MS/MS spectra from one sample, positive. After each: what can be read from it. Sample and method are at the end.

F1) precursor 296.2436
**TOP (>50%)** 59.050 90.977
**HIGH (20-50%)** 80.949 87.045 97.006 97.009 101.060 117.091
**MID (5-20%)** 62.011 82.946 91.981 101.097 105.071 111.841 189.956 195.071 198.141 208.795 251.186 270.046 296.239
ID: Tentative composition C14H34NO5+. The call may need more than this one scan. Estimated probability 0.80. The spectrum may be mixed. Elutes at 0.5 min. Energy setting: 27.5.
Ranked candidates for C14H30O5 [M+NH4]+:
- 1-[2-[2-[2-(2-ethoxyethoxy)ethoxy]ethoxy]ethoxy]butane, CCCCOCCOCCOCCOCCOCC: 35%
- none of these: 65%

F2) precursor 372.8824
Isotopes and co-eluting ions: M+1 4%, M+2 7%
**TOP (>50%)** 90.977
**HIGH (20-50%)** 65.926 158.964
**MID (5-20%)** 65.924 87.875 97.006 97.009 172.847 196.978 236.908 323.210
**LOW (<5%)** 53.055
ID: Likely inorganic or metal-containing ion. Estimated probability 0.80. Elutes at 0.4 min. Energy setting: 27.5.

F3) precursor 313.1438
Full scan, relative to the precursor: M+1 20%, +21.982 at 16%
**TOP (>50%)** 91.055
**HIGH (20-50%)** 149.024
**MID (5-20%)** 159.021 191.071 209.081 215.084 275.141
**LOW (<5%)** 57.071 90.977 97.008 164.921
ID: Likely Benzyl butyl phthalate, CCCCOC(=O)c1ccccc1C(=O)OCc1ccccc1 or a close isomer (C19H20O4, [M+H]+). Class: Benzene and substituted derivatives. Estimated probability 0.83. Elutes at 0.6 min. Energy setting: 27.5.
Ranked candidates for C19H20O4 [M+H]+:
- Benzyl butyl phthalate, CCCCOC(=O)c1ccccc1C(=O)OCc1ccccc1: 83%
- none of these: 17%

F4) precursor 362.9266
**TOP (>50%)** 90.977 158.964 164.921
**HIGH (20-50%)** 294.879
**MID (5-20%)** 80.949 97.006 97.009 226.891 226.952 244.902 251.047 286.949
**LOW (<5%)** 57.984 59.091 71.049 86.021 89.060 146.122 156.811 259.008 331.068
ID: Likely inorganic or metal-containing ion. Estimated probability 0.80. The spectrum may be mixed. Elutes at 0.6 min. Energy setting: 27.5.

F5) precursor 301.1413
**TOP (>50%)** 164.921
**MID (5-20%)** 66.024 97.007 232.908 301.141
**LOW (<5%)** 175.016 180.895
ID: Composition C16H22NaO4+; not identified further. This ion alone may not settle the call. Some main peaks are unassigned, so the spectrum may be mixed. The spectrum may be mixed. Elutes at 0.5 min. Energy setting: 27.5.

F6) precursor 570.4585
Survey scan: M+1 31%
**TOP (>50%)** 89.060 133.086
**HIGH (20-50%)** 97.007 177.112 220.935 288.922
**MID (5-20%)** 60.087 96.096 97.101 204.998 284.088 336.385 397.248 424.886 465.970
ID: Main product ions: 177.112 C8H17O4+, 133.086 C6H13O3+, 97.101 C7H13+, 89.060 C4H9O2+. Tentative composition C29H64NO9+. Estimated probability 0.51. Elutes at 0.5 min. Energy setting: 27.5.
Ranked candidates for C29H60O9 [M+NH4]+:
- CCCCCCCCCCCCCOCCOCCOCCOCCOCCOCCOCCOCCO: 11%
- none of these: 89%

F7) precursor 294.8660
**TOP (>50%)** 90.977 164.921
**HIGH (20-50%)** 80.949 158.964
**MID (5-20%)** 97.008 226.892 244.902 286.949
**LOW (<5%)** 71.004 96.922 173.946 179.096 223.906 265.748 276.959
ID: Likely inorganic or metal-containing ion. Estimated probability 0.80. The spectrum may be mixed. Elutes at 0.5 min. Energy setting: 27.5.

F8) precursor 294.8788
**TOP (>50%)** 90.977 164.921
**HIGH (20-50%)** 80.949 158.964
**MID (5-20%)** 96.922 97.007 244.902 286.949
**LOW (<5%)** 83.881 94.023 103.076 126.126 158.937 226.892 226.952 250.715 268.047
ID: Likely inorganic or metal-containing ion. Estimated probability 0.80. The spectrum may be mixed. Elutes at 0.5 min. Energy setting: 27.5.

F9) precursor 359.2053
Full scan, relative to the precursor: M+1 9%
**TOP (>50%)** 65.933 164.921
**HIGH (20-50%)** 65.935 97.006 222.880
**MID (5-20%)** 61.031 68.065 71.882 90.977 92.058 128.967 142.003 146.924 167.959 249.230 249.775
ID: Tentative composition C21H28NO4+. The selected precursor is its M+1 isotope peak. Elutes at 0.5 min. Energy setting: 27.5.

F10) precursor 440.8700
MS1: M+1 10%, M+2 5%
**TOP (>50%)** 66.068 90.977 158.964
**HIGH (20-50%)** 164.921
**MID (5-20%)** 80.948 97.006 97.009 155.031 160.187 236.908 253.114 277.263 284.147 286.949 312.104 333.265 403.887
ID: Likely inorganic or metal-containing ion. Estimated probability 0.80. Elutes at 0.5 min. Energy setting: 27.5.

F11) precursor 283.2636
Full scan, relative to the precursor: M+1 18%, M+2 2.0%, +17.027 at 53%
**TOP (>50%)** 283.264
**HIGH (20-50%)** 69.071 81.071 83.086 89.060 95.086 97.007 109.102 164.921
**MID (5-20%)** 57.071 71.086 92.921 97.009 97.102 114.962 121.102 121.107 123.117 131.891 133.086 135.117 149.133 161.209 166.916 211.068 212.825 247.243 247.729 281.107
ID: Neutral losses: 2 H2O to 247.243. C18H35O2+; most likely C18H34O2 as [M+H]+. No structure assigned. A better scan would help confirm this. Estimated probability 0.85. Elutes at 0.4 min. Energy setting: 27.5.

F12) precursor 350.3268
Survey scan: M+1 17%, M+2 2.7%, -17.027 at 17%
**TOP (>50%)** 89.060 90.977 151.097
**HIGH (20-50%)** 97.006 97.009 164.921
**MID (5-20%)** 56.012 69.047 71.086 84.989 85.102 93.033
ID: Fragment formulas: 151.097 C6H15O4+, 85.102 C6H13+, 71.086 C5H11+. [M+NH4]+ of C19H40O4; a weak lead is 2-[2-(2-tridecoxyethoxy)ethoxy]ethanol, CCCCCCCCCCCCCOCCOCCOCCO or something close to it. Elutes at 0.5 min. Energy setting: 27.5.

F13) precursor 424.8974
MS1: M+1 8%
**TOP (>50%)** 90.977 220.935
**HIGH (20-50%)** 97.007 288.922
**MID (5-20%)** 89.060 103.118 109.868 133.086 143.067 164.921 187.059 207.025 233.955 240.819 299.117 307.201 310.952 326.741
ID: Likely inorganic or metal-containing ion. Estimated probability 0.80. Elutes at 0.5 min. Energy setting: 27.5.

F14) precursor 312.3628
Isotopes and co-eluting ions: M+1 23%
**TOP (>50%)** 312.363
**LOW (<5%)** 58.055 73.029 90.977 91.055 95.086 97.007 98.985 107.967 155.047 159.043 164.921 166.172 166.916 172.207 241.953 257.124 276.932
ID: Fragments with one fitting formula: 172.207 C11H26N+, 95.086 C7H11+, 91.055 C7H7+, 73.029 C3H5O2+. No formula scored well. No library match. Elutes at 0.6 min. Energy setting: 27.5.

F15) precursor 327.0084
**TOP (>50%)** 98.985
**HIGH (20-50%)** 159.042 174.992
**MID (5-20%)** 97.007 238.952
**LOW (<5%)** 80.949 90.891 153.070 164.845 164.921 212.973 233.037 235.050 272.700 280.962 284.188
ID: Tentative composition C9H19Cl3O4P+. The spectrum may be mixed. Elutes at 0.6 min. Energy setting: 27.5.

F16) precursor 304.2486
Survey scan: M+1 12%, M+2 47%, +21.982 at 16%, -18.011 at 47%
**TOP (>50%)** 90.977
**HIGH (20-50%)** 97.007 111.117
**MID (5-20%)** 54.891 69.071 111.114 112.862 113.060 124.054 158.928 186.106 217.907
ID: Composition C16H34NO4+; not identified further. A better scan would help confirm this. Some main peaks are unassigned, so the spectrum may be mixed. Elutes at 0.5 min. Energy setting: 27.5.

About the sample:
Sample origin: Homo sapiens
Instrument: Thermo Q Exactive Orbitrap
Material: Adipocyte spheroids
Method: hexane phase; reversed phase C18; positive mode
Treatment: adipogenic differentiation cocktail
Time: day 19
Extract: hexane phase
Strain: TERT-hWA
Project: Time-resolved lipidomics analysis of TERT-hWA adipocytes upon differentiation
